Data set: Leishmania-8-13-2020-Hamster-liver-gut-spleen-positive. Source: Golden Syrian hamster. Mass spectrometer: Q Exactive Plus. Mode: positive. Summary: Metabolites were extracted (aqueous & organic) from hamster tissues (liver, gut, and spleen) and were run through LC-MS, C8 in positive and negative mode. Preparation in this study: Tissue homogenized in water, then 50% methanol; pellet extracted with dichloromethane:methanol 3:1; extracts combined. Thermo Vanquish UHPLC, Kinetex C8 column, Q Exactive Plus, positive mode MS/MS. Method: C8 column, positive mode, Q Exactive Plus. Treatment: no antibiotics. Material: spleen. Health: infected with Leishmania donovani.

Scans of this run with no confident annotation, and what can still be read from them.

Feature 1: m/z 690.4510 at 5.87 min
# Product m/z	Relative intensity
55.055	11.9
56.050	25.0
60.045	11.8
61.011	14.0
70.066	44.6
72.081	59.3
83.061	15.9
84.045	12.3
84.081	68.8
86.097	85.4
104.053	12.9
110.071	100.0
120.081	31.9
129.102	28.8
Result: Fragments with one fitting formula: 120.081 C8H10N+, 110.071 C5H8N3+, 86.097 C5H12N+, 84.081 C5H10N+, 84.045 C4H6NO+, 83.061 C4H7N2+, 72.081 C4H10N+, 70.066 C4H8N+, 60.045 C2H6NO+, 56.050 C3H6N+, 55.055 C4H7+. Possible markers: 120.081 (phenylalanine immonium), 110.071 (histidine immonium), 86.097 (leucine or isoleucine immonium).

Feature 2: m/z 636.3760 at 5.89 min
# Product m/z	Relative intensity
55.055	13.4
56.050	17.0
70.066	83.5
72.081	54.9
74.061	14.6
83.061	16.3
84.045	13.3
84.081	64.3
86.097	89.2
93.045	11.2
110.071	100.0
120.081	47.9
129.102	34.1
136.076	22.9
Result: Fragments with one fitting formula: 120.081 C8H10N+, 110.071 C5H8N3+, 93.045 C5H5N2+, 86.097 C5H12N+, 84.081 C5H10N+, 84.045 C4H6NO+, 83.061 C4H7N2+, 74.061 C3H8NO+, 72.081 C4H10N+, 70.066 C4H8N+, 56.050 C3H6N+, 55.055 C4H7+. Possible markers: 120.081 (phenylalanine immonium), 110.071 (histidine immonium), 86.097 (leucine or isoleucine immonium).

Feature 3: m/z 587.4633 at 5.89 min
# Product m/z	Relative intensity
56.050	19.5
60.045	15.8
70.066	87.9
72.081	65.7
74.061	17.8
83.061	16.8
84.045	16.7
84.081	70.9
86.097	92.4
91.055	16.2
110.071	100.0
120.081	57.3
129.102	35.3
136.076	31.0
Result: Fragments with one fitting formula: 120.081 C8H10N+, 110.071 C5H8N3+, 91.055 C7H7+, 86.097 C5H12N+, 84.081 C5H10N+, 84.045 C4H6NO+, 83.061 C4H7N2+, 74.061 C3H8NO+, 72.081 C4H10N+, 70.066 C4H8N+, 60.045 C2H6NO+, 56.050 C3H6N+. Possible markers: 120.081 (phenylalanine immonium), 110.071 (histidine immonium), 91.055 (benzyl or tropylium).

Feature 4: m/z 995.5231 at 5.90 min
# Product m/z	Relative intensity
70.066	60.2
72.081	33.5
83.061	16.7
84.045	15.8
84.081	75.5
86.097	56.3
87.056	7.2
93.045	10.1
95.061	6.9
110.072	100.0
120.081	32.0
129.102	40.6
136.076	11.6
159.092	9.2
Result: Fragments with one fitting formula: 159.092 C10H11N2+, 120.081 C8H10N+, 110.072 C5H8N3+, 95.061 C5H7N2+, 93.045 C5H5N2+, 87.056 C3H7N2O+, 86.097 C5H12N+, 84.081 C5H10N+, 84.045 C4H6NO+, 83.061 C4H7N2+, 72.081 C4H10N+, 70.066 C4H8N+. Possible markers: 120.081 (phenylalanine immonium), 110.072 (histidine immonium), 86.097 (leucine or isoleucine immonium).

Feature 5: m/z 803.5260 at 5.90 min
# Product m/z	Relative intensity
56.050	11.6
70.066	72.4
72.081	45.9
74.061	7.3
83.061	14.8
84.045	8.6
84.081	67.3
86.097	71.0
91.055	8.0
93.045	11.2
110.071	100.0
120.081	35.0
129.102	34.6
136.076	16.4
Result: Fragments with one fitting formula: 120.081 C8H10N+, 110.071 C5H8N3+, 93.045 C5H5N2+, 91.055 C7H7+, 86.097 C5H12N+, 84.081 C5H10N+, 84.045 C4H6NO+, 83.061 C4H7N2+, 74.061 C3H8NO+, 72.081 C4H10N+, 70.066 C4H8N+, 56.050 C3H6N+. Possible markers: 120.081 (phenylalanine immonium), 110.071 (histidine immonium), 86.097 (leucine or isoleucine immonium).

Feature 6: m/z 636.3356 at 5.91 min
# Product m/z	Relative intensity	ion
55.055	11.8	C4H7+
56.050	16.3	C3H6N+
60.045	12.3	C2H6NO+
70.066	85.2	C4H8N+
72.081	57.5	C4H10N+
74.061	16.5	C3H8NO+
83.061	16.3	C4H7N2+
84.045	12.7	C4H6NO+
84.081	66.7	C5H10N+
86.097	87.7	C5H12N+
110.071	100.0	C5H8N3+
120.081	49.4	C8H10N+
129.102	34.2	C6H13N2O+
136.076	24.7	C8H10NO+
Result: Best ion formula, uncertain: C34H46N5O7+. The call may need more than this one scan. Confidence 0.73.

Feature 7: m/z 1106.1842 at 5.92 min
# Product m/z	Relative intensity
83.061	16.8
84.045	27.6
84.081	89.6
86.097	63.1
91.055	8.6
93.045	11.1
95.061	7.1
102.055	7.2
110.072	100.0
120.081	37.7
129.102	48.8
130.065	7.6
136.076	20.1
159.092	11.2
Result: Fragments with one fitting formula: 159.092 C10H11N2+, 130.065 C9H8N+, 120.081 C8H10N+, 110.072 C5H8N3+, 102.055 C4H8NO2+, 95.061 C5H7N2+, 93.045 C5H5N2+, 91.055 C7H7+, 86.097 C5H12N+, 84.081 C5H10N+, 84.045 C4H6NO+, 83.061 C4H7N2+. Possible markers: 120.081 (phenylalanine immonium), 110.072 (histidine immonium), 84.081 (lysine or pipecolate immonium).

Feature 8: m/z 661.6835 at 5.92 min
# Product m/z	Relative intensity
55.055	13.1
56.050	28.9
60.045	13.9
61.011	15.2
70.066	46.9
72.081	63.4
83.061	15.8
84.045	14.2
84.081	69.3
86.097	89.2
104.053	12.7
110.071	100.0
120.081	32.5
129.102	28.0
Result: Fragments with one fitting formula: 120.081 C8H10N+, 110.071 C5H8N3+, 86.097 C5H12N+, 84.081 C5H10N+, 84.045 C4H6NO+, 83.061 C4H7N2+, 72.081 C4H10N+, 70.066 C4H8N+, 60.045 C2H6NO+, 56.050 C3H6N+, 55.055 C4H7+. Possible markers: 120.081 (phenylalanine immonium), 110.071 (histidine immonium), 86.097 (leucine or isoleucine immonium).

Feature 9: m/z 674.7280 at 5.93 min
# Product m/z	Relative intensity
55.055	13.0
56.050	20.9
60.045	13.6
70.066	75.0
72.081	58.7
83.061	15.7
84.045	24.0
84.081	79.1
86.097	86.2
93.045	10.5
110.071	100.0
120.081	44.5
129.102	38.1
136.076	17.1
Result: Fragments with one fitting formula: 120.081 C8H10N+, 110.071 C5H8N3+, 93.045 C5H5N2+, 86.097 C5H12N+, 84.081 C5H10N+, 84.045 C4H6NO+, 83.061 C4H7N2+, 72.081 C4H10N+, 70.066 C4H8N+, 60.045 C2H6NO+, 56.050 C3H6N+, 55.055 C4H7+. Possible markers: 120.081 (phenylalanine immonium), 110.071 (histidine immonium), 86.097 (leucine or isoleucine immonium). Candidate ion formulas, none certain: C45H92N3+, score 0.16.

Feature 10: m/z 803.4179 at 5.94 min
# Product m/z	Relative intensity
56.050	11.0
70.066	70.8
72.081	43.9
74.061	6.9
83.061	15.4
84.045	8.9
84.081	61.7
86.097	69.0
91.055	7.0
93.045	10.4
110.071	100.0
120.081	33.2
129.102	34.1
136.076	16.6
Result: Fragments with one fitting formula: 120.081 C8H10N+, 110.071 C5H8N3+, 93.045 C5H5N2+, 91.055 C7H7+, 86.097 C5H12N+, 84.081 C5H10N+, 84.045 C4H6NO+, 83.061 C4H7N2+, 74.061 C3H8NO+, 72.081 C4H10N+, 70.066 C4H8N+, 56.050 C3H6N+. Possible markers: 120.081 (phenylalanine immonium), 110.071 (histidine immonium), 86.097 (leucine or isoleucine immonium).

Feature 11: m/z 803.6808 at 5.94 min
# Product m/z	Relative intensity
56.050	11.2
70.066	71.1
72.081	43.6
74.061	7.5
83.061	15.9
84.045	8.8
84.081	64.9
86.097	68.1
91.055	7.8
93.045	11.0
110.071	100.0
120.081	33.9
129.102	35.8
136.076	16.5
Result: Fragments with one fitting formula: 120.081 C8H10N+, 110.071 C5H8N3+, 93.045 C5H5N2+, 91.055 C7H7+, 86.097 C5H12N+, 84.081 C5H10N+, 84.045 C4H6NO+, 83.061 C4H7N2+, 74.061 C3H8NO+, 72.081 C4H10N+, 70.066 C4H8N+, 56.050 C3H6N+. Possible markers: 120.081 (phenylalanine immonium), 110.071 (histidine immonium), 86.097 (leucine or isoleucine immonium).

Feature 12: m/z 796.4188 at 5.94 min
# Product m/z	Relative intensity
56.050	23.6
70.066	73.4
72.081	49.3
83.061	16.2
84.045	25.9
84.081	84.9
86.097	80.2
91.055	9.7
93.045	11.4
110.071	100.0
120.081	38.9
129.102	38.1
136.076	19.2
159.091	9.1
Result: Fragments with one fitting formula: 159.091 C10H11N2+, 120.081 C8H10N+, 110.071 C5H8N3+, 93.045 C5H5N2+, 91.055 C7H7+, 86.097 C5H12N+, 84.081 C5H10N+, 84.045 C4H6NO+, 83.061 C4H7N2+, 72.081 C4H10N+, 70.066 C4H8N+, 56.050 C3H6N+. Possible markers: 120.081 (phenylalanine immonium), 110.071 (histidine immonium), 86.097 (leucine or isoleucine immonium).

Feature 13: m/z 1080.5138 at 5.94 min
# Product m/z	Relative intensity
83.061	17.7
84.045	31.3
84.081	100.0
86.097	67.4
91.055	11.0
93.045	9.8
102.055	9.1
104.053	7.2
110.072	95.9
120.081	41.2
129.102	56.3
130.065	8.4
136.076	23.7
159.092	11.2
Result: Fragments with one fitting formula: 159.092 C10H11N2+, 130.065 C9H8N+, 120.081 C8H10N+, 110.072 C5H8N3+, 102.055 C4H8NO2+, 93.045 C5H5N2+, 91.055 C7H7+, 86.097 C5H12N+, 84.081 C5H10N+, 84.045 C4H6NO+, 83.061 C4H7N2+. Possible markers: 120.081 (phenylalanine immonium), 110.072 (histidine immonium), 84.081 (lysine or pipecolate immonium).

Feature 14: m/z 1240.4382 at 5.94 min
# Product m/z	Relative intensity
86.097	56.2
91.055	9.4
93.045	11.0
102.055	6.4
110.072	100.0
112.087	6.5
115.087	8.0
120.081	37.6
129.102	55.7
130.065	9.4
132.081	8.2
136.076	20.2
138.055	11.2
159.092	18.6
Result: Fragments with one fitting formula: 159.092 C10H11N2+, 132.081 C9H10N+, 130.065 C9H8N+, 120.081 C8H10N+, 115.087 C5H11N2O+, 110.072 C5H8N3+, 102.055 C4H8NO2+, 93.045 C5H5N2+, 91.055 C7H7+, 86.097 C5H12N+. Possible markers: 159.092 (tryptophan immonium), 120.081 (phenylalanine immonium), 110.072 (histidine immonium).

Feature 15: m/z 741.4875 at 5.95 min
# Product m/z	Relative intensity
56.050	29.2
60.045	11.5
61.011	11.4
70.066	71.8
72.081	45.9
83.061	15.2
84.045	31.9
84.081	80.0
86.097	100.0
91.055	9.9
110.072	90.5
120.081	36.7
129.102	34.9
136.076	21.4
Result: Fragments with one fitting formula: 120.081 C8H10N+, 110.072 C5H8N3+, 91.055 C7H7+, 86.097 C5H12N+, 84.081 C5H10N+, 84.045 C4H6NO+, 83.061 C4H7N2+, 72.081 C4H10N+, 70.066 C4H8N+, 60.045 C2H6NO+, 56.050 C3H6N+. Possible markers: 120.081 (phenylalanine immonium), 110.072 (histidine immonium), 86.097 (leucine or isoleucine immonium).
